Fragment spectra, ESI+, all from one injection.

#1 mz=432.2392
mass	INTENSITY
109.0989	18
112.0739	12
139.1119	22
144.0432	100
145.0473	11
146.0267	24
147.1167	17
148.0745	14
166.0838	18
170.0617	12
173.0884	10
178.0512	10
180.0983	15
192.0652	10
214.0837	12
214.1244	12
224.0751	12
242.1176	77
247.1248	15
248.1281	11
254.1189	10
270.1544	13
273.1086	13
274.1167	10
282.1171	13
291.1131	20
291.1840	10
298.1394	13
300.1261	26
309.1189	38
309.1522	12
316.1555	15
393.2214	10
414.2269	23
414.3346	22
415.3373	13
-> Mass differences fit H2O to 414.2269. Fragments with one fitting formula: 147.1167 C11H15+, 139.1119 C9H15O+. Eluted at 6.0 min.

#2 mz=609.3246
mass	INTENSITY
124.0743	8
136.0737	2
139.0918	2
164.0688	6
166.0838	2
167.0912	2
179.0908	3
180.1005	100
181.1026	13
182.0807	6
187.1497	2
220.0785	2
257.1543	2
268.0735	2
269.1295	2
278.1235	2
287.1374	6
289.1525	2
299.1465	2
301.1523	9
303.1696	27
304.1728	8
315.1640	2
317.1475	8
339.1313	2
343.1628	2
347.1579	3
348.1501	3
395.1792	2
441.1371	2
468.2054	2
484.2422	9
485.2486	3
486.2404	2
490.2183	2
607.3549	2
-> Likely formula C33H44N4O7 ([M+H]+, ion C33H45N4O7+). Estimated probability 0.84. Eluted at 6.0 min.
Peaks: m/z 484.2422 C26H34N3O6+; m/z 317.1475 C17H21N2O4+; m/z 303.1696 C17H23N2O3+; m/z 301.1523 C17H21N2O3+; m/z 287.1374 C16H19N2O3+; m/z 182.0807 C9H12NO3+; m/z 180.1005 C10H14NO2+; m/z 124.0743 C7H10NO+
Chance of each structure for C33H44N4O7 [M+H]+: 0.30 CCC1=C(C)C(Cc2[nH]c(Cc3[nH]c(CC4NC(=O)C(C)=C4CCO)c(C)c3CCC(=O)O)c(CCC(=O)O)c2C)NC1=O; 0.04 CC=C1C(=O)NC(Cc2[nH]c(Cc3[nH]c(=CC4NC(=O)C(C)C4CC)c(=CO)c3CCC(=O)O)c(CCC(=O)O)c2C)C1C; 0.04 CCC1C(=O)NC(Cc2[nH]c(Cc3[nH]c(C=C4NC(=O)C(C)C4CC)c(C)c3CCC(=O)O)c(CCC(=O)O)c2C)C1=CO; 0.62 not listed

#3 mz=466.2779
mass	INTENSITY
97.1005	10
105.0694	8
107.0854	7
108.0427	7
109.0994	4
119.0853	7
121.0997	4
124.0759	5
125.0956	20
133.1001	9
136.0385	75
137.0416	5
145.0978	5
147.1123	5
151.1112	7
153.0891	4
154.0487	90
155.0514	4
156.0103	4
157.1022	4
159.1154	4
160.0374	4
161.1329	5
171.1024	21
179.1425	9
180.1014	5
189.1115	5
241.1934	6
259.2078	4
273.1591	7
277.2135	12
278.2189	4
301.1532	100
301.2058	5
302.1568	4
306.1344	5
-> Likely formula C25H39NO7 ([M+H]+, ion C25H40NO7+). Estimated probability 0.77. Eluted at 6.0 min.
Peaks: m/z 277.2135 C18H29O2+; m/z 241.1934 C18H25+; m/z 189.1115 C9H17O4+; m/z 180.1014 C10H14NO2+; m/z 179.1425 C12H19O+; m/z 171.1024 C12H13N+•; m/z 154.0487 C7H8NO3+; m/z 151.1112 C10H15O+; m/z 136.0385 C7H6NO2+; m/z 133.1001 C10H13+; m/z 125.0956 C8H13O+; m/z 124.0759 C7H10NO+; m/z 121.0997 C9H13+; m/z 119.0853 C9H11+; m/z 107.0854 C8H11+; m/z 105.0694 C8H9+; m/z 97.1005 C7H13+

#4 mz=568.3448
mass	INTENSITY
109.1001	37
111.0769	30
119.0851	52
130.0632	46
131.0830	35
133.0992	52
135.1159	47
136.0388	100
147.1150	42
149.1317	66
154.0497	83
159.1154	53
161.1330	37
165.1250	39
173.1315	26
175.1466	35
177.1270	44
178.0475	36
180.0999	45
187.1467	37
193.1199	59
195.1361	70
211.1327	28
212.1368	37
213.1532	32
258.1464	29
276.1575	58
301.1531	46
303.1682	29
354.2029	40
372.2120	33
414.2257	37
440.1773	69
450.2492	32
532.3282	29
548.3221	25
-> Ranked ion formulas (unconfirmed): C28H51NNaO9+ 0.12. Fragments with one fitting formula: 173.1315 C13H17+, 159.1154 C12H15+, 154.0497 C7H8NO3+, 149.1317 C11H17+, 135.1159 C10H15+, 119.0851 C9H11+, 109.1001 C8H13+. Eluted at 6.1 min.

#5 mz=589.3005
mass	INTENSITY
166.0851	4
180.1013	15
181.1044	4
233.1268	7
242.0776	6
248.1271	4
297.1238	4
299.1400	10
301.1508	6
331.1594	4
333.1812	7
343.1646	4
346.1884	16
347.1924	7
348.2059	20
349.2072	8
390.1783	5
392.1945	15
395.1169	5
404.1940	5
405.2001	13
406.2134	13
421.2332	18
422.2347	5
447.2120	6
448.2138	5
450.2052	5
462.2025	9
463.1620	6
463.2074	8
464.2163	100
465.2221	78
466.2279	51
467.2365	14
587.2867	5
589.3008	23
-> Likely formula C33H40N4O6 ([M+H]+, ion C33H41N4O6+). Estimated probability 0.85. Eluted at 6.1 min.
Peaks: m/z 589.3008 C33H41N4O6+ precursor; m/z 467.2365 C26H33N3O5+•; m/z 465.2221 C28H33O6+; m/z 464.2163 C26H30N3O5+; m/z 463.2074 C28H31O6+; m/z 463.1620 C24H23N4O6+; m/z 450.2052 C30H28NO3+; m/z 447.2120 C28H31O5+; m/z 405.2001 C21H29N2O6+; m/z 404.1940 C24H26N3O3+; m/z 392.1945 C23H26N3O3+; m/z 390.1783 C23H24N3O3+; m/z 348.2059 C22H26N3O+; m/z 346.1884 C22H24N3O+; m/z 343.1646 C19H23N2O4+; m/z 297.1238 C17H17N2O3+; m/z 248.1271 C14H18NO3+; m/z 233.1268 C13H17N2O2+; m/z 180.1013 C10H14NO2+
Chance of each structure for C33H40N4O6 [M+H]+: 0.13 CC=C1C(=CC2=NC(=Cc3[nH]c(CC4NC(=O)C(CC)=C4C)c(C)c3CCC(=O)O)C(CCC(=O)O)=C2C)NC(=O)C1C (in silico); 0.87 not listed

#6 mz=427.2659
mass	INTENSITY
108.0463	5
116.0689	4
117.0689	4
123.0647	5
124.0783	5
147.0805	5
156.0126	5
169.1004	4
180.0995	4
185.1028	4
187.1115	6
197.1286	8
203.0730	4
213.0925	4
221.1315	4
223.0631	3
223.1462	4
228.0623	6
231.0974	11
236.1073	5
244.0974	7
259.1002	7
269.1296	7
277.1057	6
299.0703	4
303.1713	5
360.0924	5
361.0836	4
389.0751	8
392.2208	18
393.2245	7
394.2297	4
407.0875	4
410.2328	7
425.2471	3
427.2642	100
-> Fragments with one fitting formula: 169.1004 C13H13+, 117.0689 C9H9+. Eluted at 6.1 min.

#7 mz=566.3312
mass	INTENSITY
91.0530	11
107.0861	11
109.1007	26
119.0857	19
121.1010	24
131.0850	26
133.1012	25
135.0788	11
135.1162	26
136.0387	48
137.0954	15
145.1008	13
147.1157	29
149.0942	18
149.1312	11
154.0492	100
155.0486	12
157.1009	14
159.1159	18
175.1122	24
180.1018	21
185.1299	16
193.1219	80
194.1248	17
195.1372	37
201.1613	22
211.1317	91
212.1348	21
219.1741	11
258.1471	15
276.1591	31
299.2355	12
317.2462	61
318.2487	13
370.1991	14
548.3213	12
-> Mass differences fit H2O to 548.3213. Fragments with one fitting formula: 159.1159 C12H15+, 157.1009 C12H13+, 149.1312 C11H17+, 147.1157 C11H15+, 145.1008 C11H13+, 135.1162 C10H15+, 133.1012 C10H13+, 131.0850 C10H11+, 121.1010 C9H13+, 119.0857 C9H11+, 109.1007 C8H13+, 107.0861 C8H11+. Eluted at 6.1 min.

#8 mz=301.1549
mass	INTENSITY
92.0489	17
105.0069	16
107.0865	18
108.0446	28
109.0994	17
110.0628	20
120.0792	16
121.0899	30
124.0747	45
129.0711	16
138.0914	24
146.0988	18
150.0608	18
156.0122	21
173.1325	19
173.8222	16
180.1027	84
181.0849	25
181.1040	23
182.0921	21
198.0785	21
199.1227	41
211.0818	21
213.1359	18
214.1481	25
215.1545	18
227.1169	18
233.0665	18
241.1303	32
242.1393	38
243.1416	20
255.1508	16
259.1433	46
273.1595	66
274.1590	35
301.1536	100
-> Best ion formula, uncertain: C17H21N2O3+. Eluted at 6.2 min.

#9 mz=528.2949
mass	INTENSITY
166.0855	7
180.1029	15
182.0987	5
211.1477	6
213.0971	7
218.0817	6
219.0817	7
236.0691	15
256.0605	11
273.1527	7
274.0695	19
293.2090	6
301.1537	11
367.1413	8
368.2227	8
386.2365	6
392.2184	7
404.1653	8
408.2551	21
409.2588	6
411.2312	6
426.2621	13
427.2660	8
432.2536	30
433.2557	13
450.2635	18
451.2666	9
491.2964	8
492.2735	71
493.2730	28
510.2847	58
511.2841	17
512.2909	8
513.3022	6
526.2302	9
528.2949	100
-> Best ion formula, uncertain: C30H42NO7+. Estimated probability 0.78. Eluted at 6.2 min.
Peaks: m/z 528.2949 C30H42NO7+ precursor; m/z 510.2847 C30H40NO6+ (loss of H2O); m/z 492.2735 C30H38NO5+ (loss of 2 H2O); m/z 450.2635 C28H36NO4+ (loss of C2H6O3); m/z 432.2536 C28H34NO3+ (loss of C2H8O4); m/z 426.2621 C26H36NO4+; m/z 411.2312 C29H31O2+; m/z 392.2184 C25H30NO3+; m/z 368.2227 C23H30NO3+; m/z 367.1413 C21H21NO5+•; m/z 293.2090 C18H29O3+; m/z 274.0695 C14H12NO5+; m/z 256.0605 C14H10NO4+; m/z 236.0691 C15H10NO2+; m/z 213.0971 C7H17O7+; m/z 211.1477 C16H19+; m/z 166.0855 C9H12NO2+

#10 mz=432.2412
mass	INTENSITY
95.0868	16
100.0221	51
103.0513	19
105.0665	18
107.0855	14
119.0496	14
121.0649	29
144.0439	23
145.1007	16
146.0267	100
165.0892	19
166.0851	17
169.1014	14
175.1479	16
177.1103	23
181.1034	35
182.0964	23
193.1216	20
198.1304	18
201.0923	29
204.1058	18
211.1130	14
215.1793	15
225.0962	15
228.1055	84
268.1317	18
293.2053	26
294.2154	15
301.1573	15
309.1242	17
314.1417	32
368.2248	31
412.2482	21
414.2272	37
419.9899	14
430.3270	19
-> Best ion formula, uncertain: C21H38NO6S+. The call may need more than this one scan. Estimated probability 0.57. Eluted at 6.2 min.
Peaks: m/z 414.2272 C21H36NO5S+ (loss of H2O); m/z 368.2248 C20H34NO3S+ (loss of CH2O2 + H2O); m/z 314.1417 C15H24NO4S+; m/z 228.1055 C11H18NO2S+; m/z 215.1793 C16H23+; m/z 211.1130 C12H19OS+; m/z 201.0923 C10H17O2S+; m/z 198.1304 C11H20NS+; m/z 193.1216 C12H17O2+; m/z 182.0964 C13H12N+; m/z 181.1034 C11H17S+; m/z 175.1479 C13H19+; m/z 169.1014 C13H13+; m/z 166.0851 C9H12NO2+; m/z 165.0892 C10H13O2+; m/z 146.0267 C5H8NO2S+; m/z 145.1007 C11H13+; m/z 144.0439 C9H6NO+; m/z 121.0649 C8H9O+; m/z 119.0496 C8H7O+; m/z 107.0855 C8H11+; m/z 100.0221 C4H6NS+

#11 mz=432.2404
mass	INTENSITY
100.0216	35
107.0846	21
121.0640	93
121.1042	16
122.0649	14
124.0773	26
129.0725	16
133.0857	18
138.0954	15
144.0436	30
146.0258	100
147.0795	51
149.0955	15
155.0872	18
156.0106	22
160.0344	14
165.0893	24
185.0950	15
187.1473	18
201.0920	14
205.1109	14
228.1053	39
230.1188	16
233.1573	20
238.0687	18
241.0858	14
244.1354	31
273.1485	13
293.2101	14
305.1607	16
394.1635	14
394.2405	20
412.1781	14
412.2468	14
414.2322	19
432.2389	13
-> Ranked ion formulas (unconfirmed): C21H38NO6S+ 0.57. If right, neutral C21H37NO6S, [M+H]+. If C21H38NO6S+: fragment formulas: 293.2101 C18H29O3+, 244.1354 C12H22NO2S+, 233.1573 C12H25O2S+, 230.1188 C11H20NO2S+, 228.1053 C11H18NO2S+, 187.1473 C14H19+, 185.0950 C13H13O+, 165.0893 C10H13O2+, 156.0106 C6H6NO2S+, 155.0872 C9H15S+, 149.0955 C10H13O+, 147.0795 C10H11O+, 146.0258 C5H8NO2S+, 144.0436 C9H6NO+, 129.0725 C7H13S+, 121.0640 C8H9O+, 107.0846 C8H11+, 100.0216 C4H6NS+. Eluted at 6.3 min.

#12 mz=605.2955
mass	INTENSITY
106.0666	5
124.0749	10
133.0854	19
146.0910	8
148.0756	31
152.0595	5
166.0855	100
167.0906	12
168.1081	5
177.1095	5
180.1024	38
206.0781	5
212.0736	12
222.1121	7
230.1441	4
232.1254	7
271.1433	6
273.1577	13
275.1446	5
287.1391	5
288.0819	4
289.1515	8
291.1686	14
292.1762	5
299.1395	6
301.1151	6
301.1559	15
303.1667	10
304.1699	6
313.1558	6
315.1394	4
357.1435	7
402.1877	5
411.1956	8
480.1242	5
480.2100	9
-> Likely formula C33H40N4O7 ([M+H]+, ion C33H41N4O7+). Estimated probability 0.86. Eluted at 6.3 min.
Peaks: m/z 480.2100 C26H30N3O6+; m/z 411.1956 C28H27O3+; m/z 402.1877 C22H28NO6+; m/z 357.1435 C19H21N2O5+; m/z 304.1699 C21H22NO+; m/z 301.1151 C16H17N2O4+; m/z 291.1686 C16H23N2O3+; m/z 289.1515 C16H21N2O3+; m/z 288.0819 C10H14N3O7+; m/z 287.1391 C16H19N2O3+; m/z 273.1577 C16H21N2O2+; m/z 271.1433 C16H19N2O2+; m/z 222.1121 C12H16NO3+; m/z 166.0855 C9H12NO2+; m/z 148.0756 C9H10NO+; m/z 146.0910 C5H12N3O2+; m/z 124.0749 C7H10NO+

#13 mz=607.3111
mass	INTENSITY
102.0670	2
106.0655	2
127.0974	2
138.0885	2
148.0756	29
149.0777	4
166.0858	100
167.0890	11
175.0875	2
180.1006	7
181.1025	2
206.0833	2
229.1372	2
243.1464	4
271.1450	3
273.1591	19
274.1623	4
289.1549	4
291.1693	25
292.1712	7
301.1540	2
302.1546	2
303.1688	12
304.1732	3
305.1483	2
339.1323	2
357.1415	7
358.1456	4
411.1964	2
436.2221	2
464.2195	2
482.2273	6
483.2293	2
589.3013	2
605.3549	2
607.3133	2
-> Likely formula C33H42N4O7 ([M+H]+, ion C33H43N4O7+). Estimated probability 0.71. Eluted at 6.4 min.
Peaks: m/z 607.3133 C33H43N4O7+ precursor; m/z 357.1415 C19H21N2O5+; m/z 303.1688 C17H23N2O3+; m/z 291.1693 C16H23N2O3+; m/z 289.1549 C16H21N2O3+; m/z 273.1591 C16H21N2O2+; m/z 243.1464 C15H19N2O+; m/z 180.1006 C10H14NO2+; m/z 166.0858 C9H12NO2+; m/z 148.0756 C9H10NO+

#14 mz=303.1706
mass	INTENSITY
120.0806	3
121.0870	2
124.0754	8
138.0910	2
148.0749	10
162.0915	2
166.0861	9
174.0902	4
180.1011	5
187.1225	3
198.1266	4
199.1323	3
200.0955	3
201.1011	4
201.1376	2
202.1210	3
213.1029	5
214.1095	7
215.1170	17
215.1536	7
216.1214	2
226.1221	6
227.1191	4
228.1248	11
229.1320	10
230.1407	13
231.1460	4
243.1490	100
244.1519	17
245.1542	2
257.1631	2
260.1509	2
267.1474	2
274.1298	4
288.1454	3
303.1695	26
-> Tentatively CCC1=C(C)C(=O)NC1=Cc1[nH]c(C)c(CCC(=O)O)c1C or a related isomer (C17H22N2O3, [M+H]+). Class: Tetrapyrroles and derivatives. Estimated probability 0.52. Eluted at 6.4 min.
Peaks: m/z 303.1695 C17H23N2O3+ precursor; m/z 243.1490 C15H19N2O+ (loss of C2H4O2); m/z 230.1407 C14H18N2O+•; m/z 229.1320 C14H17N2O+ (loss of C3H6O2); m/z 228.1248 C14H16N2O+•; m/z 226.1221 C15H16NO+ (loss of C2H7NO2); m/z 215.1536 C14H19N2+ (loss of C3H4O3); m/z 215.1170 C13H15N2O+ (loss of C4H8O2); m/z 180.1011 C10H14NO2+; m/z 166.0861 C9H12NO2+; m/z 148.0749 C9H10NO+; m/z 124.0754 C7H10NO+
Chance of each structure for C17H22N2O3 [M+H]+: 0.10 CCC1=C(C)C(=O)NC1=Cc1[nH]c(C)c(CCC(=O)O)c1C; 0.04 CCC1=C(CC)C(=Cc2[nH]cc(CCC(=O)O)c2C)NC1=O; 0.03 CCC1=C(C)C(=O)NC1=Cc1cc(C)c(CCCC(=O)O)[nH]1; 0.83 not listed

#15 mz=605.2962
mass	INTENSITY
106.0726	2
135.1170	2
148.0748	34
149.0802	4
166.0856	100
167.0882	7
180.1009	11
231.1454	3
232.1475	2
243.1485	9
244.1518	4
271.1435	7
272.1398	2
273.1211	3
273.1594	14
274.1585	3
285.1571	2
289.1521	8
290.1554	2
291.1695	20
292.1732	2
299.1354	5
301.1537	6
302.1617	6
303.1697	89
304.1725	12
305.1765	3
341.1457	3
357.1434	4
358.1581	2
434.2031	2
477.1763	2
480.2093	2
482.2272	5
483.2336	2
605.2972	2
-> Likely formula C33H40N4O7 ([M+H]+, ion C33H41N4O7+). Estimated probability 0.79. Eluted at 6.4 min.
Peaks: m/z 605.2972 C33H41N4O7+ precursor; m/z 303.1697 C17H23N2O3+; m/z 301.1537 C17H21N2O3+; m/z 291.1695 C16H23N2O3+; m/z 289.1521 C16H21N2O3+; m/z 273.1594 C16H21N2O2+; m/z 271.1435 C16H19N2O2+; m/z 243.1485 C15H19N2O+; m/z 180.1009 C10H14NO2+; m/z 166.0856 C9H12NO2+; m/z 148.0748 C9H10NO+

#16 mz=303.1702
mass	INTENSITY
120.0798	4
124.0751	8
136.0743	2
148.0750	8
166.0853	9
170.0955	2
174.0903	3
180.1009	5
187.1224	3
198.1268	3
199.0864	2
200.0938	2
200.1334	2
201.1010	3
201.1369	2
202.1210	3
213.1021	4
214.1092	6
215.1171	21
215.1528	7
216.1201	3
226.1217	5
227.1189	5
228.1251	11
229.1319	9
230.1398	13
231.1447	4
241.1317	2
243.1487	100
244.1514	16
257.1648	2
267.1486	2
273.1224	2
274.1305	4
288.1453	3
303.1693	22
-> Tentatively CCC1=C(C)C(=O)NC1=Cc1[nH]c(C)c(CCC(=O)O)c1C or a related isomer (C17H22N2O3, [M+H]+). Estimated probability 0.52. Eluted at 6.4 min.
Peaks: m/z 303.1693 C17H23N2O3+ precursor; m/z 243.1487 C15H19N2O+ (loss of C2H4O2); m/z 230.1398 C14H18N2O+•; m/z 229.1319 C14H17N2O+ (loss of C3H6O2); m/z 228.1251 C14H16N2O+•; m/z 226.1217 C15H16NO+ (loss of C2H7NO2); m/z 215.1528 C14H19N2+ (loss of C3H4O3); m/z 215.1171 C13H15N2O+ (loss of C4H8O2); m/z 213.1021 C13H13N2O+ (loss of C4H10O2); m/z 180.1009 C10H14NO2+; m/z 166.0853 C9H12NO2+; m/z 148.0750 C9H10NO+; m/z 124.0751 C7H10NO+
Chance of each structure for C17H22N2O3 [M+H]+: 0.10 CCC1=C(C)C(=O)NC1=Cc1[nH]c(C)c(CCC(=O)O)c1C; 0.04 CCC1=C(CC)C(=Cc2[nH]cc(CCC(=O)O)c2C)NC1=O; 0.03 CCC1=C(C)C(=O)NC1=Cc1cc(C)c(CCCC(=O)O)[nH]1; 0.83 not listed

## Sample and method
The study covers: Homo sapiens, Rattus norvegicus
Acquired on: maXis
Preparation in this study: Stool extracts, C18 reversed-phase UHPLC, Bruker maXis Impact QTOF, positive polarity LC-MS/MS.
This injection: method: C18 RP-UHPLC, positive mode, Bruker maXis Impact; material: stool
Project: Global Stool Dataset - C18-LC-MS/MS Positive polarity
